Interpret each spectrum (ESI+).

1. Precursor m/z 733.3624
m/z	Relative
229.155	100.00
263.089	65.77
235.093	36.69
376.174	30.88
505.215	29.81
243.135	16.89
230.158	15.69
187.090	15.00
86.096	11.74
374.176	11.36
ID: Low-mass fragments fit 86.096 C5H12N+. No formula scored well. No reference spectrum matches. Elutes at 4.3 min.

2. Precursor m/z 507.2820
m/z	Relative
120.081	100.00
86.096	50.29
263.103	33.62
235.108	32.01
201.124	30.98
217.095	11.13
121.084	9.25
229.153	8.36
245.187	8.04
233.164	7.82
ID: Likely formula C25H38N4O7 ([M+H]+, ion C25H39N4O7+). This scan alone may not settle the call. Estimated probability 0.80. Elutes at 4.3 min.
Assigned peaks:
- 86.096 C5H12N+
- 201.124 C9H17N2O3+
- 235.108 C12H15N2O3+
- 263.103 C13H15N2O4+

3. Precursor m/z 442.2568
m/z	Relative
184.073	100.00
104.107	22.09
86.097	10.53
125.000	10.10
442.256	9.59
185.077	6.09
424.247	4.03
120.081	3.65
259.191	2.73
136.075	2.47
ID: Tentatively the lipid LPC 11:0;O (C19H40NO8P, [M+H]+). Estimated probability 0.62. Elutes at 4.3 min.
Assigned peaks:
- 86.097 C5H12N+
- 104.107 C5H14NO+
- 125.000 C2H6O4P+
- 184.073 C5H15NO4P+
- 424.247 C19H39NO7P+
- 442.256 precursor

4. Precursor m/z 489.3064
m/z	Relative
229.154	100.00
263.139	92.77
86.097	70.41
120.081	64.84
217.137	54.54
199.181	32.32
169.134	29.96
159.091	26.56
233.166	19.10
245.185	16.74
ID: Best ion formula, uncertain: C26H41N4O5+. Estimated probability 0.87. Elutes at 4.3 min.
Assigned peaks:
- 86.097 C5H12N+
- 159.091 C10H11N2+
- 169.134 C9H17N2O+
- 199.181 C11H23N2O+
- 229.154 C11H21N2O3+
- 263.139 C14H19N2O3+

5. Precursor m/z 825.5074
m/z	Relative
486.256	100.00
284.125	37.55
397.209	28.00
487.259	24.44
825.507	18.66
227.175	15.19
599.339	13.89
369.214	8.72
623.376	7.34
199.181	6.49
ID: Best ion formula, uncertain: C39H69N8O11+. Estimated probability 0.76. Elutes at 4.3 min.
Assigned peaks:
- 199.181 C11H23N2O+
- 227.175 C12H23N2O2+
- 486.256 C21H36N5O8+
- 599.339 C27H47N6O9+
- 623.376 C30H51N6O8+
- 825.507 precursor

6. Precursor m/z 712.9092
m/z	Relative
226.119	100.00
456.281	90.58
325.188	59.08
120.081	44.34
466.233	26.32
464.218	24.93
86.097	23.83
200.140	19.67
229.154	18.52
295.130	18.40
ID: No formula scored well. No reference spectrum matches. Elutes at 4.4 min.

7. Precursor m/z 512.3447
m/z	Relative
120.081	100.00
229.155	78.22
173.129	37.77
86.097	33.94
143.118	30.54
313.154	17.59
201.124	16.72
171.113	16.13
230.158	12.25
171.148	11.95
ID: Likely formula C25H45N5O6 ([M+H]+, ion C25H46N5O6+). Class: Polypeptides. Estimated probability 0.88. Elutes at 4.4 min.
Assigned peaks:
- 86.097 C5H12N+
- 143.118 C7H15N2O+
- 171.113 C8H15N2O2+
- 173.129 C8H17N2O2+
- 201.124 C9H17N2O3+
- 229.155 C11H21N2O3+

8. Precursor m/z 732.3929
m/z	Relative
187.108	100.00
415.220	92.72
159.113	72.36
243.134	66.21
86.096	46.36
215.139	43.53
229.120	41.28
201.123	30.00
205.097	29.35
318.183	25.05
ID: Low-mass fragments fit 159.113 C7H15N2O2+, 86.096 C5H12N+. Often a marker: 86.096 (leucine or isoleucine immonium); isomers are possible. No formula scored well. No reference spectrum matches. Elutes at 4.4 min.

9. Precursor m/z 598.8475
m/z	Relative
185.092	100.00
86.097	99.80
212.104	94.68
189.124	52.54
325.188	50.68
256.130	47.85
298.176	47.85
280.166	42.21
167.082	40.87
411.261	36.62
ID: Low-mass fragments fit 167.082 C8H11N2O2+, 86.097 C5H12N+. Often a marker: 86.097 (leucine or isoleucine immonium); isomers are possible. No formula scored well. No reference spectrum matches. Elutes at 4.5 min.

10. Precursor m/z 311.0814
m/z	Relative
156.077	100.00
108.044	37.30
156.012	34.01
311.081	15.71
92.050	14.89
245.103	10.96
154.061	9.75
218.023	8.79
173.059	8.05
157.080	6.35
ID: Likely Sulfadimethoxine, COc1cc(NS(=O)(=O)c2ccc(N)cc2)nc(OC)n1 (C12H14N4O4S, [M+H]+). Class: Benzene and substituted derivatives. Estimated probability 0.79. Elutes at 4.7 min.
Ranked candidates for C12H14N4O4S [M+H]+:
- Sulfadimethoxine, COc1cc(NS(=O)(=O)c2ccc(N)cc2)nc(OC)n1: 0.79
- sulphamoprine, COc1cc(OC)nc(NS(=O)(=O)c2ccc(N)cc2)n1: 0.09
- Sulfadoxine, COc1ncnc(NS(=O)(=O)c2ccc(N)cc2)c1OC: 0.05
- not listed: 0.07
Assigned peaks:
- 92.050 C6H6N+ (piece *c1ccc(N)cc1)
- 108.044 C6H6NO+
- 154.061 C6H8N3O2+ (piece *Nc1cc(OC)nc(OC)n1)
- 156.012 C6H6NO2S+ (piece *S(=O)(=O)c1ccc(N)cc1)
- 156.077 C6H10N3O2+ (piece *Nc1cc(OC)nc(OC)n1)
- 218.023 C6H8N3O4S+ (piece *S(=O)(=O)Nc1cc(OC)nc(OC)n1)
- 245.103 C12H13N4O2+
- 311.081 precursor

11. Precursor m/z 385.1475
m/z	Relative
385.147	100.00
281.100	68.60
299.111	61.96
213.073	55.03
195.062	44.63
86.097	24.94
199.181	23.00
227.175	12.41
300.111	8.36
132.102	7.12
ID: Low-mass fragments fit 132.102 C6H14NO2+. No formula scored well. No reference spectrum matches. Elutes at 4.7 min.

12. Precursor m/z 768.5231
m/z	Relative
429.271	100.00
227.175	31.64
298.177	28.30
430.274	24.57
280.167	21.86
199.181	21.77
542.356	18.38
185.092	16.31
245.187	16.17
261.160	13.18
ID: No formula scored well. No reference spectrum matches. Elutes at 4.7 min.

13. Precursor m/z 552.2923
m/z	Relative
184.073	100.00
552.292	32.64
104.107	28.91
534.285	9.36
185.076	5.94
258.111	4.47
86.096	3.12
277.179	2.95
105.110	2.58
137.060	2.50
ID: Low-mass fragments fit 104.107 C5H14NO+. Often a marker: 104.107 (choline); isomers are possible. Ranked ion formulas (unconfirmed): C25H47NO10P+ (83% of fragment height); C30H43NNaO7+ (83% of fragment height); C27H47KNO8+ (83% of fragment height). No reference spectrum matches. Elutes at 4.8 min.

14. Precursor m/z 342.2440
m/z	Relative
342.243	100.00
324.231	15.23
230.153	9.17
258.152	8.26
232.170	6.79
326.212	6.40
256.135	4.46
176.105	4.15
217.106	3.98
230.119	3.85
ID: Composition C22H32NO2+; not identified further. This scan alone may not settle the call. Elutes at 4.8 min.

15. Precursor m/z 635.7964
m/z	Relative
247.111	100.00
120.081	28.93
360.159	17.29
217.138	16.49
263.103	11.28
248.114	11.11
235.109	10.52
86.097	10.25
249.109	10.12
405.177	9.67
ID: Low-mass fragments fit 86.097 C5H12N+. No formula scored well. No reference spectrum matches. Elutes at 4.8 min.

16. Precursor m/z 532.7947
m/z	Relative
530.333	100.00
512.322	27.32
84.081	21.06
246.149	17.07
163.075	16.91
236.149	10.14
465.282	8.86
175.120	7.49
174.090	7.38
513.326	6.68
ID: Low-mass fragments fit 84.081 C5H10N+. Often a marker: 84.081 (lysine or pipecolate immonium); isomers are possible. No formula scored well. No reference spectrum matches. Elutes at 4.8 min.

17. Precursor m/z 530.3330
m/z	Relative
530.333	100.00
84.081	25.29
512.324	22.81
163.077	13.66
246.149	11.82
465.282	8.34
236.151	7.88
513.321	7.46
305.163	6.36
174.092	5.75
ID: Low-mass fragments fit 84.081 C5H10N+. Often a marker: 84.081 (lysine or pipecolate immonium); isomers are possible. No formula scored well. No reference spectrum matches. Elutes at 4.8 min.

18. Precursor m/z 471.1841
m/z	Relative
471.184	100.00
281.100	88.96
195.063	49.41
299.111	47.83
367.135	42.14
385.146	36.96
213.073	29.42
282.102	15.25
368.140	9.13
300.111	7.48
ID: Likely CC(O)CC(=O)OC(C)CC(=O)OC(C)CC(=O)OC(C)CC(=O)OC(C)CC(=O)O (C20H32O11, [M+Na]+). Class: Carboxylic acids and derivatives. Estimated probability 0.77. Elutes at 5.0 min.
Ranked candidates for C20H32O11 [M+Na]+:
- CC(O)CC(=O)OC(C)CC(=O)OC(C)CC(=O)OC(C)CC(=O)OC(C)CC(=O)O: 0.77
- not listed: 0.23
Assigned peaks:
- 195.063 C8H12NaO4+
- 213.073 C8H14NaO5+
- 281.100 C12H18NaO6+
- 299.111 C12H20NaO7+
- 385.146 C16H26NaO9+
- 471.184 precursor

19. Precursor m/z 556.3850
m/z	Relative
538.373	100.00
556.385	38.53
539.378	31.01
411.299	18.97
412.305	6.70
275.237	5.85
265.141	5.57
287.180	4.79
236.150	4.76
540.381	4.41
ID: Best ion formula, uncertain: C30H54NO8+. Estimated probability 0.69. Elutes at 5.1 min.
Assigned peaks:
- 275.237 C19H31O+
- 287.180 C22H23+
- 411.299 C23H41NO5+•
- 538.373 C30H52NO7+
- 556.385 precursor

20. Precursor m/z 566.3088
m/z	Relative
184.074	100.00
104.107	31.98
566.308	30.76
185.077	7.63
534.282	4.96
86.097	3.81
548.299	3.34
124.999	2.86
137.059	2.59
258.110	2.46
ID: Best ion formula, uncertain: C26H49NO10P+. Estimated probability 0.63. Elutes at 5.2 min.
Assigned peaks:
- 104.107 C5H14NO+
- 184.074 C5H15NO4P+
- 534.282 C25H45NO9P+
- 566.308 precursor

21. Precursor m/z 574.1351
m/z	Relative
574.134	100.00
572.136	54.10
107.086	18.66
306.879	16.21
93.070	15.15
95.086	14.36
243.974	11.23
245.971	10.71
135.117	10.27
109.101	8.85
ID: Low-mass fragments fit 135.117 C10H15+, 109.101 C8H13+, 107.086 C8H11+, 95.086 C7H11+, 93.070 C7H9+. No formula scored well. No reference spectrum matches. Elutes at 5.2 min.

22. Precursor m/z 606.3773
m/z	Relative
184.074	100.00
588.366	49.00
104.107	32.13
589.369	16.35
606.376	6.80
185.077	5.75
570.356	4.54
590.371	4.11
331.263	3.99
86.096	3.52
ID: Mass differences fit H2O to 588.366. Low-mass fragments fit 104.107 C5H14NO+. Often a marker: 104.107 (choline); isomers are possible. No formula scored well. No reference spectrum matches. Elutes at 5.2 min.

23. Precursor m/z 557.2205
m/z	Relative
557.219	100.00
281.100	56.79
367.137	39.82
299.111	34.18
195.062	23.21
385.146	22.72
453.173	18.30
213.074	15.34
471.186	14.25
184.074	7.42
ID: Likely CC(O)CC(=O)OC(C)CC(=O)OC(C)CC(=O)OC(C)CC(=O)OC(C)CC(=O)OC(C)CC(=O)O (C24H38O13, [M+Na]+). Class: Carboxylic acids and derivatives. Estimated probability 0.78. Elutes at 5.4 min.
Ranked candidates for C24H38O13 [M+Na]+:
- CC(O)CC(=O)OC(C)CC(=O)OC(C)CC(=O)OC(C)CC(=O)OC(C)CC(=O)OC(C)CC(=O)O: 0.78
- not listed: 0.22
Assigned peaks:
- 184.074 C9H12O4+•
- 195.062 C8H12NaO4+
- 213.074 C8H14NaO5+
- 281.100 C12H18NaO6+
- 299.111 C12H20NaO7+
- 367.137 C16H24NaO8+
- 385.146 C16H26NaO9+
- 453.173 C20H30NaO10+
- 471.186 C22H31O11+
- 557.219 precursor

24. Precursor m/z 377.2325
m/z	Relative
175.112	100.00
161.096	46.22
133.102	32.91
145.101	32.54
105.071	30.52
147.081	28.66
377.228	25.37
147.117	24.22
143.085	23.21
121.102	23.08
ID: Likely formula C22H32O5 ([M+H]+, ion C22H33O5+). Estimated probability 0.82. Elutes at 5.5 min.
Assigned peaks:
- 105.071 C8H9+
- 121.102 C9H13+
- 133.102 C10H13+
- 143.085 C11H11+
- 145.101 C11H13+
- 147.081 C10H11O+
- 147.117 C11H15+
- 161.096 C11H13O+
- 175.112 C12H15O+
- 377.228 precursor

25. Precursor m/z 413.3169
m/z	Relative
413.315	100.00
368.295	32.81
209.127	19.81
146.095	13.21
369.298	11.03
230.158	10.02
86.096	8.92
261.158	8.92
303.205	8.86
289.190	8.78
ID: Best ion formula, uncertain: C26H41N2O2+. Another ion of the same compound would help confirm this. Elutes at 5.5 min.

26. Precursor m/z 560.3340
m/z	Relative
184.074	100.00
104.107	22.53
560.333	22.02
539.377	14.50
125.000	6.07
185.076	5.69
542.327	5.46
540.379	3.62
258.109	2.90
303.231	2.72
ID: Likely formula C28H50NO8P ([M+H]+, ion C28H51NO8P+). Class: Glycerophospholipids. Estimated probability 0.97. Elutes at 5.6 min.
Assigned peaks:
- 104.107 C5H14NO+
- 125.000 C2H6O4P+
- 184.074 C5H15NO4P+
- 560.333 precursor

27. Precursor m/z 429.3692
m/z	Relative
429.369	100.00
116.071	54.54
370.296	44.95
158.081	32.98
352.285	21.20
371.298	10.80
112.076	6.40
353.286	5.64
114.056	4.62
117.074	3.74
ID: Best ion formula, uncertain: C24H49N2O4+. Class: Carboxylic acids and derivatives. Estimated probability 0.69. Elutes at 5.7 min.
Assigned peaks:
- 112.076 C6H10NO+
- 114.056 C5H8NO2+
- 116.071 C5H10NO2+
- 158.081 C7H12NO3+
- 352.285 C21H38NO3+
- 370.296 C21H40NO4+
- 429.369 precursor

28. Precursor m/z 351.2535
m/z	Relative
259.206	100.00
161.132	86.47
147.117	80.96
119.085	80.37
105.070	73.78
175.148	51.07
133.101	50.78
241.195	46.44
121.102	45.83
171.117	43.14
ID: Tentatively the lipid MG 18:4 (C21H34O4, [M+H]+). Estimated probability 0.70. Elutes at 5.8 min.
Assigned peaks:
- 105.070 C8H9+
- 119.085 C9H11+
- 121.102 C9H13+
- 133.101 C10H13+
- 147.117 C11H15+
- 161.132 C12H17+
- 171.117 C13H15+
- 175.148 C13H19+
- 241.195 C18H25+
- 259.206 C18H27O+

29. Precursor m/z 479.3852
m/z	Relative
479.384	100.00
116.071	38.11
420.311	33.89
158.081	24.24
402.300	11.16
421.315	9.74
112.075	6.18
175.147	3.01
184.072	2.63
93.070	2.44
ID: Best ion formula, uncertain: C28H51N2O4+. This scan alone may not settle the call. Estimated probability 0.67. Elutes at 5.9 min.
Assigned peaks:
- 93.070 C7H9+
- 112.075 C6H10NO+
- 116.071 C5H10NO2+
- 158.081 C7H12NO3+
- 402.300 C25H40NO3+
- 420.311 C25H42NO4+
- 479.384 precursor

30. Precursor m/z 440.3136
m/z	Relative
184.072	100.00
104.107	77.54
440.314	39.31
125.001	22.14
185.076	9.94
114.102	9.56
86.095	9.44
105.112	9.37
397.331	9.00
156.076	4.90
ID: Low-mass fragments fit 114.102 C5H12N3+, 104.107 C5H14NO+. Often a marker: 104.107 (choline); isomers are possible. No formula scored well. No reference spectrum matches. Elutes at 5.9 min.

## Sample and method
Source: Kyphosus
Acquired on: maXis
Study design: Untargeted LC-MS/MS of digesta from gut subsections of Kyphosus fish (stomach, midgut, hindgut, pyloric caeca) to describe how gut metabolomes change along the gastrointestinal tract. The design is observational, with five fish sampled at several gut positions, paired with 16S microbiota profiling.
Sample metadata: extract: 50% MeOH/H2O; gut section: midgut 4; method: polar C18, ESI positive, DDA, maXis HD; material: gut digesta
Dataset: Fishgut Samples from Kona June 2019
MassIVE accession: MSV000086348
